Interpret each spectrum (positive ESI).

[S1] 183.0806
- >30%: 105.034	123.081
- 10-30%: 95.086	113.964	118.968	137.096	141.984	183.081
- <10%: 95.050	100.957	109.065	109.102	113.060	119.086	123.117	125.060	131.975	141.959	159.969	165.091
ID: C13H10O, seen as [M+H]+; assigned to Benzophenone, O=C(c1ccccc1)c1ccccc1. RT 8.5 min.

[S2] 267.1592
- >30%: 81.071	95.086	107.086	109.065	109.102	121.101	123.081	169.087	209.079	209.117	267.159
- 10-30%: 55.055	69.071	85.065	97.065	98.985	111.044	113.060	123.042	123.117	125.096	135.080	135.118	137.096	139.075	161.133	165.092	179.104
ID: C15H23O4+; most likely C15H22O4 as [M+H]+. No structure assigned. Confidence 0.74. RT 6.3 min.
Peak formulas, by exact mass: 55.055 C4H7+ | 69.071 C5H9+ | 81.071 C6H9+ | 85.065 C5H9O+ | 95.086 C7H11+ | 97.065 C6H9O+ | 107.086 C8H11+ | 109.065 C7H9O+ | 109.102 C8H13+ | 111.044 C6H7O2+ | 113.060 C6H9O2+ | 121.101 C9H13+ | 123.117 C9H15+ | 125.096 C8H13O+ | 135.080 C9H11O+ | 135.118 C10H15+ | 137.096 C9H13O+ | 139.075 C8H11O2+ | 161.133 C12H17+ | 165.092 C10H13O2+ | 169.087 C9H13O3+ loss of C6H10O | 209.117 C12H17O3+ loss of C3H6O | 267.159 C15H23O4+ precursor

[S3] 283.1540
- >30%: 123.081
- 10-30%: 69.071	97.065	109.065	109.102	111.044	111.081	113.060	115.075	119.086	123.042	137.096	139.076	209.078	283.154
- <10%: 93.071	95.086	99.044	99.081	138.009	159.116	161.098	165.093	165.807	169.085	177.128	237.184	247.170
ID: C15H23O5+; most likely C15H22O5 as [M+H]+. No structure assigned. Confidence 0.85. RT 5.5 min.
Ranked candidates for C15H22O5 [M+H]+: artemisinin, CC1CCC2C(C)C(=O)OC3OC4(C)CCC1C32OO4 (0.30) | CC(C=CC1(O)C2(C)COC1(C)CC(O)C2)=CC(=O)O (0.05) | CC1=CC23OC4C(O)C(O)C(C)(C4(CO)O2)C3(C)CC1 (in silico) (0.04) | something else (0.61)
Peak formulas, by exact mass: 69.071 C5H9+ | 93.071 C7H9+ | 95.086 C7H11+ | 97.065 C6H9O+ | 99.044 C5H7O2+ | 99.081 C6H11O+ | 109.065 C7H9O+ | 109.102 C8H13+ | 111.044 C6H7O2+ | 111.081 C7H11O+ | 113.060 C6H9O2+ | 115.075 C6H11O2+ | 119.086 C9H11+ | 137.096 C9H13O+ | 139.076 C8H11O2+ | 159.116 C12H15+ | 177.128 C12H17O+ | 283.154 C15H23O5+ precursor

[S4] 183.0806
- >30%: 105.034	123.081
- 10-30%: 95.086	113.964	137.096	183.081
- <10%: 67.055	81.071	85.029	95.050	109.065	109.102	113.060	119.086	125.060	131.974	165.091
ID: C13H10O, seen as [M+H]+; assigned to Benzophenone, O=C(c1ccccc1)c1ccccc1. RT 5.1 min.

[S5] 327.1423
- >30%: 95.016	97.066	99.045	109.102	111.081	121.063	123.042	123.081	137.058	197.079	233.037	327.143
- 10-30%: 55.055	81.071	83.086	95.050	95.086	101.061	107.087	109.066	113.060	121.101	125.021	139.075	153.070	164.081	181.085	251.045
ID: C14H24NaO7+; most likely C14H24O7 as [M+Na]+. No structure assigned. Confidence 0.72. RT 6.2 min.
Peak formulas, by exact mass: 55.055 C4H7+ | 81.071 C6H9+ | 83.086 C6H11+ | 95.050 C6H7O+ | 95.086 C7H11+ | 97.066 C6H9O+ | 99.045 C5H7O2+ | 101.061 C5H9O2+ | 107.087 C8H11+ | 109.066 C7H9O+ | 109.102 C8H13+ | 111.081 C7H11O+ | 113.060 C6H9O2+ | 121.063 C6H10NaO+ | 121.101 C9H13+ | 123.042 C5H8NaO2+ | 125.021 C4H6NaO3+ | 137.058 C6H10NaO2+ | 139.075 C8H11O2+ | 153.070 C12H9+ | 181.085 C8H14NaO3+ | 197.079 C8H14NaO4+ | 327.143 C14H24NaO7+ precursor

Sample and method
Instrument: Q Exactive
Study design: Human fecal samples collected from participants at several sites over a series of study days, analysed by untargeted LC-MS/MS. This follow-up extends an earlier dataset; the design appears to be a time series per participant, with blanks, standards and wash runs for quality control.
Run type: blank
Method: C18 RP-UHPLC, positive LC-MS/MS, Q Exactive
Project: SEED - Hyperbaric Follow-Up Nov 2020
MassIVE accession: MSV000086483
